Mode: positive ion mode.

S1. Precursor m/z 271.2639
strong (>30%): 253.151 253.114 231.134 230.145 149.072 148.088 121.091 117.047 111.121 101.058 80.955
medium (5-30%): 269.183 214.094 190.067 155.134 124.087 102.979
Best ion formula, uncertain: C17H35O2+. A better scan would help confirm this. Observed at 7.7 min.

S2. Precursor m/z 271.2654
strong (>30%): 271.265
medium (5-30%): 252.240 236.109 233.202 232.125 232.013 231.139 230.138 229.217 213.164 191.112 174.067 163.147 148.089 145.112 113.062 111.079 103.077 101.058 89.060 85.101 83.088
Best ion formula, uncertain: C17H35O2+. A better scan would help confirm this. Observed at 7.7 min.

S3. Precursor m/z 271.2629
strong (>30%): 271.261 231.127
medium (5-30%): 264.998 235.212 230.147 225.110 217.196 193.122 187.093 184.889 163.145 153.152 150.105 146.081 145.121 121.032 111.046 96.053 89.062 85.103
Best ion formula, uncertain: C17H35O2+. A better scan would help confirm this. Observed at 7.7 min.

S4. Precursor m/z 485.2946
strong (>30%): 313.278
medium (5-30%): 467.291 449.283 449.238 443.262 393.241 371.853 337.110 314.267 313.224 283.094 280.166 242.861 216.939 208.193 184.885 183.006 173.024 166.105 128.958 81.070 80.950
Best ion formula, uncertain: C26H45O6S+. A better scan would help confirm this. Observed at 7.8 min.

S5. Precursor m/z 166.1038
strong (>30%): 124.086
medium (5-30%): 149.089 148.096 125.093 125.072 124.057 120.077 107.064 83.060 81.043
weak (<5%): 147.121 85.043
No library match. No formula scored well. Observed at 7.8 min.

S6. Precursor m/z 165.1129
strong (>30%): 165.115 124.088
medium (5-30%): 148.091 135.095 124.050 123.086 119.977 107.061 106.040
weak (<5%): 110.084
Best ion formula, uncertain: C8H13N4+. A better scan would help confirm this. Observed at 7.8 min.

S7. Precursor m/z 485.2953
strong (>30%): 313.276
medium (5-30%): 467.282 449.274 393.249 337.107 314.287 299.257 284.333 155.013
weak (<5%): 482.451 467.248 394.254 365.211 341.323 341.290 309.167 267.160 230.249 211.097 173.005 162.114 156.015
Ion C26H45O6S+, likely [M+H]+ of C26H44O6S; structure open. Class: Benzene and substituted derivatives. Confidence 0.71. Observed at 7.8 min.
Peak assignments: 211.097 C11H15O4+ | 299.257 C18H35O3+ | 313.276 C19H37O3+ | 341.290 C21H41OS+ | 449.274 C26H41O4S+ loss of 2 H2O | 467.282 C26H43O5S+ loss of H2O

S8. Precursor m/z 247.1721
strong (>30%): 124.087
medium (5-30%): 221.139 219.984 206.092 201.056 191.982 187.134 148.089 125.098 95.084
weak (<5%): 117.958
Possibly a dimer of the ion at 124.087. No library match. Tentative formulas, best first: C13H27O2S+, score 0.09. Observed at 7.9 min.

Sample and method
Organism or sample type: Homo sapiens
Acquired on: impact
Preparation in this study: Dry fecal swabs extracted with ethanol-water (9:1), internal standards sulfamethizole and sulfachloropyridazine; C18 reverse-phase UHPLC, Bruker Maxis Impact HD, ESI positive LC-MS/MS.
Clinical group: healthy
Extract: ethanol-water (9:1)
Material: feces
Time: day 6
Method: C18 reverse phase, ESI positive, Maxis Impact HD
Dataset: Malawi Legume Study
Repository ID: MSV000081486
